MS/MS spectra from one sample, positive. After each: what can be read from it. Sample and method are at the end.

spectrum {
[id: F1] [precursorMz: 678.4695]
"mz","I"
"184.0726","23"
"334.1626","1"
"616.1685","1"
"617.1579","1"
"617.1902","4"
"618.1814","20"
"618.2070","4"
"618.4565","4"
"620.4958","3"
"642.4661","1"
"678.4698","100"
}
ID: Tentative composition C35H69NO9P+. This scan alone may not settle the call. Retention 189 s.

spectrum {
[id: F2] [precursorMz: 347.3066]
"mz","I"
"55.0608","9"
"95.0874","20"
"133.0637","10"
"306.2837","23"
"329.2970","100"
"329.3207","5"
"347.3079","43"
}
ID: Tentative composition C20H41O4+. The selected precursor is its M+2 isotope peak. Retention 193 s.

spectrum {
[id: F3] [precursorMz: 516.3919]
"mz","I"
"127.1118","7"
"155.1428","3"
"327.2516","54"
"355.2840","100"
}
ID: Candidate ion formulas, none certain: C28H54NO7+ 0.21. Retention 193 s.

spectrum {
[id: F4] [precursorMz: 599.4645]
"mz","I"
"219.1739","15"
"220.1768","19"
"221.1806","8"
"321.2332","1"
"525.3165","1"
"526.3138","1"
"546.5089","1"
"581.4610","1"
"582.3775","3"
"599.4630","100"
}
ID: Tentative composition C36H64NaO5+. Another ion of the same compound would help confirm this. Retention 194 s.

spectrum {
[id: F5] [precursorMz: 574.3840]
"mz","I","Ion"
"104.1089","5",""
"146.9843","1",""
"369.3432","2",""
"471.2866","2","C23H45NaO6P+"
"515.3121","37","C25H49NaO7P+"
"557.4469","2",""
"572.5576","2",""
"574.3813","100","C28H58NNaO7P+ precursor"
}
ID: C28H58NNaO7P+; most likely C28H58NO7P as [M+Na]+. No structure assigned. Class: Glycerophospholipids. Retention 196 s.

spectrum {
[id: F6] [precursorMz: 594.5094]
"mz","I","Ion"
"279.2321","10","C18H31O2+"
"405.3703","9",""
"419.3875","4","C28H51O2+"
"435.3592","4",""
"449.3666","4",""
"477.3961","9","C30H53O4+"
"523.4512","8","C36H59O2+"
"541.4606","17","C36H61O3+"
"559.4740","100","C36H63O4+"
"577.4812","58","C36H65O5+"
}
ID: C36H68NO5+; most likely C36H64O5 as [M+NH4]+. No structure assigned. Retention 206 s.

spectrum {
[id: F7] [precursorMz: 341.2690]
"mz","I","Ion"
"57.0729","7",""
"71.0863","11","C5H11+"
"99.0082","89","C4H3O3+"
"117.0186","100","C4H5O4+"
"152.0643","3",""
"229.1438","16","C12H21O4+"
"341.2692","27","C20H37O4+ precursor"
}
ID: Likely Bis(2-ethylhexyl), CCCCC(CC)COC(=O)C=CC(=O)OCC(CC)CCCC (C20H36O4, [M+H]+). Class: Fatty Acyls. Retention 209 s.
Possible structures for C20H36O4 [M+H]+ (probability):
Bis(2-ethylhexyl), CCCCC(CC)COC(=O)C=CC(=O)OCC(CC)CCCC (80%)
something else (20%)

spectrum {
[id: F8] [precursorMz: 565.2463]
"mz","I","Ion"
"59.0601","2",""
"128.0590","3",""
"131.0808","5",""
"215.1343","5",""
"215.1477","3",""
"223.0498","21","C4H17O6P2+"
"279.1141","7",""
"453.1201","32",""
"509.1831","57","C25H35O7P2+"
"509.2074","4",""
"565.2458","100","C29H43O7P2+ precursor"
}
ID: Tentative composition C29H43O7P2+. Retention 209 s.

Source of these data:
Run type: pooled QC
Method: positive mode
Data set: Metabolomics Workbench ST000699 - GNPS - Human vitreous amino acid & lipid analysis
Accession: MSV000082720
